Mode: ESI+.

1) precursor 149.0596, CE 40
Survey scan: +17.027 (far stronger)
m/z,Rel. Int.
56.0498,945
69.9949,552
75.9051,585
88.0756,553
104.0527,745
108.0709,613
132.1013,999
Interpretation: Ion C9H9O2+, likely [M+H]+ of C9H8O2; structure open. Much of the strong signal is not assigned to this ion. Retention 223 s.

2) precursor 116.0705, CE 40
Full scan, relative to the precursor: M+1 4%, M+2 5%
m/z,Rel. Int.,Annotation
70.0652,999,C4H8N+ (loss of CH2O2)
116.0706,260,C5H10NO2+ (precursor)
Interpretation: Tentatively Proline, O=C(O)C1CCCN1 (C5H9NO2, [M+H]+). Class: Carboxylic acids and derivatives. Retention 226 s.
Structure candidates for C5H9NO2 [M+H]+, most likely first: Proline, O=C(O)C1CCCN1 (0.59); not listed (0.41)

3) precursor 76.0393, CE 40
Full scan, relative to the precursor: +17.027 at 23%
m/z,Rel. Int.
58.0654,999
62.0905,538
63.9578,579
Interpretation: Ion formula C2H6NO2+; adduct and structure open. Much of the strong signal is not assigned to this ion. Retention 227 s.

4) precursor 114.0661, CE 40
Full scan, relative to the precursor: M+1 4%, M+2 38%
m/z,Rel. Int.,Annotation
68.0497,13,
72.0442,17,C3H6NO+ (loss of CH2N2)
84.9459,10,
86.0712,147,C3H8N3+ (loss of CO)
114.0662,999,C4H8N3O+ (precursor)
Interpretation: Ion C4H8N3O+, likely [M+H]+ of C4H7N3O; structure open. Retention 230 s.
Structure candidates for C4H7N3O [M+H]+, most likely first: Creatinine, Cn1cc(O)nc1N (0.16); not listed (0.84)

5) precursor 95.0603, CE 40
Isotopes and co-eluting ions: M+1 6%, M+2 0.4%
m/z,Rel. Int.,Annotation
50.9816,49,
54.0342,999,C3H4N+ (loss of C2H3N)
60.0602,53,
95.0603,507,C5H7N2+ (precursor)
Interpretation: Ion formula C5H7N2+; adduct and structure open. A better scan would help confirm this. Retention 235 s.

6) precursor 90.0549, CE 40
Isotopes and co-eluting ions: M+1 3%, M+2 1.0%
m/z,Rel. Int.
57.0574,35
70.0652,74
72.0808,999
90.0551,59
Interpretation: Ion formula C3H8NO2+; adduct and structure open. Much of the strong signal is not assigned to this ion. Retention 236 s.

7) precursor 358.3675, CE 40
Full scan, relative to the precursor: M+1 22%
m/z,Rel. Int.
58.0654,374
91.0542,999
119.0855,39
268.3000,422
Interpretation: Best ion formula, uncertain: C22H48NO2+. Retention 236 s.

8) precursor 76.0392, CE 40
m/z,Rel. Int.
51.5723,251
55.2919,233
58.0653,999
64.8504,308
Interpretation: Best ion formula, uncertain: C2H6NO2+. A better scan would help confirm this. Much of the strong signal is not assigned to this ion. Retention 239 s.

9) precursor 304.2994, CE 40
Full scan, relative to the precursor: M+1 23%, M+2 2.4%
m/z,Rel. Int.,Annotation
58.0654,326,C3H8N+
91.0542,999,C7H7+
212.2372,396,C14H30N+ (loss of C7H8)
304.2999,230,C21H38N+ (precursor)
Interpretation: [M]+ of C21H38N; a weak lead is Benzododecinium, CCCCCCCCCCCC[N+](C)(C)Cc1ccccc1 or something close to it. Class: Benzene and substituted derivatives. Retention 242 s.
Structure candidates for C21H38N [M]+, most likely first: Benzododecinium, CCCCCCCCCCCC[N+](C)(C)Cc1ccccc1 (0.66); not listed (0.34)

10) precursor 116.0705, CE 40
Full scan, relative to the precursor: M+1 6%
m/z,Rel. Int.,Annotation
70.0652,999,C4H8N+ (loss of CH2O2)
116.0707,267,C5H10NO2+ (precursor)
Interpretation: Tentatively Proline, O=C(O)C1CCCN1 (C5H9NO2, [M+H]+). Class: Carboxylic acids and derivatives. Retention 249 s.
Structure candidates for C5H9NO2 [M+H]+, most likely first: Proline, O=C(O)C1CCCN1 (0.59); not listed (0.41)

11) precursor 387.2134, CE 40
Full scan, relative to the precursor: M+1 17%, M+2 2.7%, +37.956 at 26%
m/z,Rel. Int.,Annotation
55.0547,70,C4H7+
57.0702,263,C4H9+
73.0648,62,C4H9O+
89.0597,999,C4H9O2+
98.9841,63,H4O4P+
101.0961,71,C6H13O+
124.9997,30,
145.1223,34,
Interpretation: Tentatively bis[2-(2-butoxyethoxy)ethyl] hydrogen phosphate, CCCCOCCOCCOP(=O)(O)OCCOCCOCCCC (C16H35O8P, [M+H]+). Retention 249 s.
Structure candidates for C16H35O8P [M+H]+, most likely first: bis[2-(2-butoxyethoxy)ethyl] hydrogen phosphate, CCCCOCCOCCOP(=O)(O)OCCOCCOCCCC (0.70); not listed (0.30)

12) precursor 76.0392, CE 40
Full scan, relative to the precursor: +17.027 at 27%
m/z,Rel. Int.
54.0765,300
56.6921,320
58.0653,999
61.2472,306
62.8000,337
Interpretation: Best ion formula, uncertain: C2H6NO2+. A better scan would help confirm this. Much of the strong signal is not assigned to this ion. Retention 250 s.

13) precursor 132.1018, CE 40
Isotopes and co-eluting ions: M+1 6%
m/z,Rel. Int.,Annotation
69.0700,69,C5H9+ (loss of CH5NO2)
86.0964,999,C5H12N+ (loss of CH2O2)
Interpretation: [M+H]+ of C6H13NO2; a weak lead is Isoleucine, CCC(C)C(N)C(=O)O or something close to it. Class: Carboxylic acids and derivatives. Retention 256 s.
Structure candidates for C6H13NO2 [M+H]+, most likely first: Isoleucine, CCC(C)C(N)C(=O)O (0.32); Leucine, CC(C)CC(N)C(=O)O (0.09); Norleucine, CCCCC(N)C(=O)O (0.03); not listed (0.56)

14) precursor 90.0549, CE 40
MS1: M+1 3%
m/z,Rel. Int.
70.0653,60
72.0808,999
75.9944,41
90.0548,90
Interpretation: Ion formula C3H8NO2+; adduct and structure open. Much of the strong signal is not assigned to this ion. Retention 259 s.

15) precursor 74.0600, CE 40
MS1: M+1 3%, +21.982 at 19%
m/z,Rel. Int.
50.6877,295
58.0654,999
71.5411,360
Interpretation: Ion formula C3H8NO+; adduct and structure open. A better scan would help confirm this. Retention 261 s.

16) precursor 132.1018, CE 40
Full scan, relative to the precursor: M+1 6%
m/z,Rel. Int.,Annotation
69.0700,83,C5H9+ (loss of CH5NO2)
86.0964,999,C5H12N+ (loss of CH2O2)
Interpretation: [M+H]+ of C6H13NO2; a weak lead is Isoleucine, CCC(C)C(N)C(=O)O or something close to it. Retention 267 s.
Structure candidates for C6H13NO2 [M+H]+, most likely first: Isoleucine, CCC(C)C(N)C(=O)O (0.32); Leucine, CC(C)CC(N)C(=O)O (0.09); Norleucine, CCCCC(N)C(=O)O (0.03); not listed (0.56)

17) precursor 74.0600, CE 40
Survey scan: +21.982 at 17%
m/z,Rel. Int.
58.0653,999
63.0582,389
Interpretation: Ion formula C3H8NO+; adduct and structure open. A better scan would help confirm this. Retention 273 s.

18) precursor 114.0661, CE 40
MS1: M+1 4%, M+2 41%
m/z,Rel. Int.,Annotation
50.9486,8,
72.0444,11,C3H6NO+ (loss of CH2N2)
82.0649,13,
86.0712,154,C3H8N3+ (loss of CO)
104.9289,10,
114.0662,999,C4H8N3O+ (precursor)
Interpretation: Ion C4H8N3O+, likely [M+H]+ of C4H7N3O; structure open. Retention 278 s.
Structure candidates for C4H7N3O [M+H]+, most likely first: Creatinine, Cn1cc(O)nc1N (0.25); not listed (0.75)

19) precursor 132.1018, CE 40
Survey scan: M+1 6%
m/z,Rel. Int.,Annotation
69.0700,82,C5H9+ (loss of CH5NO2)
86.0964,999,C5H12N+ (loss of CH2O2)
Interpretation: Ion C6H14NO2+, likely [M+H]+ of C6H13NO2; structure open. Retention 279 s.
Structure candidates for C6H13NO2 [M+H]+, most likely first: Leucine, CC(C)CC(N)C(=O)O (0.34); Norleucine, CCCCC(N)C(=O)O (0.10); not listed (0.56)

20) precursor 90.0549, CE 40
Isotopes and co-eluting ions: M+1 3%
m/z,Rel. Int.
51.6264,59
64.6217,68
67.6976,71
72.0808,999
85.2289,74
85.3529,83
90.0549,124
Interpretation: Ion formula C3H8NO2+; adduct and structure open. A better scan would help confirm this. Much of the strong signal is not assigned to this ion. Retention 293 s.

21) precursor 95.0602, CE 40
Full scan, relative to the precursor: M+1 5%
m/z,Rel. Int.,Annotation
53.9095,77,
54.0342,999,C3H4N+ (loss of C2H3N)
60.8487,64,
78.3337,68,
86.5214,83,
95.0603,571,C5H7N2+ (precursor)
Interpretation: Ion formula C5H7N2+; adduct and structure open. A better scan would help confirm this. Retention 299 s.

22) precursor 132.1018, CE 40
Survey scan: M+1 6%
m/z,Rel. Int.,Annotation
69.0700,79,C5H9+ (loss of CH5NO2)
86.0964,999,C5H12N+ (loss of CH2O2)
Interpretation: [M+H]+ of C6H13NO2; a weak lead is Isoleucine, CCC(C)C(N)C(=O)O or something close to it. Class: Carboxylic acids and derivatives. Retention 302 s.
Structure candidates for C6H13NO2 [M+H]+, most likely first: Isoleucine, CCC(C)C(N)C(=O)O (0.32); Leucine, CC(C)CC(N)C(=O)O (0.09); Norleucine, CCCCC(N)C(=O)O (0.03); not listed (0.56)

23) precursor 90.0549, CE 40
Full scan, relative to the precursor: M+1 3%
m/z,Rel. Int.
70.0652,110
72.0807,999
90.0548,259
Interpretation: Ion formula C3H8NO2+; adduct and structure open. Much of the strong signal is not assigned to this ion. Retention 305 s.

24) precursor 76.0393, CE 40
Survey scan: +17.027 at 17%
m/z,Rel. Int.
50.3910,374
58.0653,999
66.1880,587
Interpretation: Best ion formula, uncertain: C2H6NO2+. A better scan would help confirm this. Much of the strong signal is not assigned to this ion. Retention 308 s.

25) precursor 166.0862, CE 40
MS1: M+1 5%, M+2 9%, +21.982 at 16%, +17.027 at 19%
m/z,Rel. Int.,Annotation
77.9106,55,
120.0808,999,C8H10N+ (loss of CH2O2)
124.0870,787,
166.0862,102,C9H12NO2+ (precursor)
Interpretation: Ion C9H12NO2+, likely [M+H]+ of C9H11NO2; structure open. Retention 308 s.
Structure candidates for C9H11NO2 [M+H]+, most likely first: Phenylalanine, NC(Cc1ccccc1)C(=O)O (0.10); not listed (0.90)

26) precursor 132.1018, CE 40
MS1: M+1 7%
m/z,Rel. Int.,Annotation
69.0701,66,C5H9+ (loss of CH5NO2)
86.0964,999,C5H12N+ (loss of CH2O2)
Interpretation: [M+H]+ of C6H13NO2; a weak lead is Isoleucine, CCC(C)C(N)C(=O)O or something close to it. Class: Carboxylic acids and derivatives. Retention 314 s.
Structure candidates for C6H13NO2 [M+H]+, most likely first: Isoleucine, CCC(C)C(N)C(=O)O (0.32); Leucine, CC(C)CC(N)C(=O)O (0.09); Norleucine, CCCCC(N)C(=O)O (0.03); not listed (0.56)

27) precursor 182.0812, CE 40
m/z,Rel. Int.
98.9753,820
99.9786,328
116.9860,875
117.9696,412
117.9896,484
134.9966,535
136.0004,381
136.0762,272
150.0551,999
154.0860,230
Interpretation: Best ion formula, uncertain: C9H12NO3+. Much of the strong signal is not assigned to this ion. The spectrum may be mixed. Retention 315 s.

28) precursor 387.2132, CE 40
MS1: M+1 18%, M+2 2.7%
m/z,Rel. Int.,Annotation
55.0546,80,C4H7+
57.0702,275,C4H9+
73.0648,79,C4H9O+
89.0597,999,C4H9O2+
98.9840,53,H4O4P+
101.0962,104,C6H13O+
145.1223,45,C8H17O2+
Interpretation: Tentatively bis[2-(2-butoxyethoxy)ethyl] hydrogen phosphate, CCCCOCCOCCOP(=O)(O)OCCOCCOCCCC (C16H35O8P, [M+H]+). Retention 318 s.
Structure candidates for C16H35O8P [M+H]+, most likely first: bis[2-(2-butoxyethoxy)ethyl] hydrogen phosphate, CCCCOCCOCCOP(=O)(O)OCCOCCOCCCC (0.70); not listed (0.30)

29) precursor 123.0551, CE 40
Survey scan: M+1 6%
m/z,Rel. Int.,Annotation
78.0337,13,C5H4N+ (loss of CH3NO)
80.0495,110,C5H6N+ (loss of HNCO)
96.0443,26,C5H6NO+ (loss of HCN)
98.0580,8,
123.0552,999,C6H7N2O+ (precursor)
Interpretation: Likely Nicotinamide, NC(=O)c1cccnc1 (C6H6N2O, [M+H]+). Class: Pyridines and derivatives. Retention 325 s.
Structure candidates for C6H6N2O [M+H]+, most likely first: Nicotinamide, NC(=O)c1cccnc1 (0.89); not listed (0.11)

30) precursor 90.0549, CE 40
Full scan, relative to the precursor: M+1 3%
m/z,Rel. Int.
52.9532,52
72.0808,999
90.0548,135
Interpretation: Ion formula C3H8NO2+; adduct and structure open. A better scan would help confirm this. Much of the strong signal is not assigned to this ion. Retention 328 s.

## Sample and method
Sample origin: Mus musculus
MS platform: Thermo Q Exactive Orbitrap
Sample: treatment: vehicle (saline, oral gavage); time: 2 hours after treatment; material: tumor interstitial fluid (pancreatic ductal adenocarcinoma); chromatography: HILIC; XBridge Amide (100 x 4.6mm,3.5um)
Data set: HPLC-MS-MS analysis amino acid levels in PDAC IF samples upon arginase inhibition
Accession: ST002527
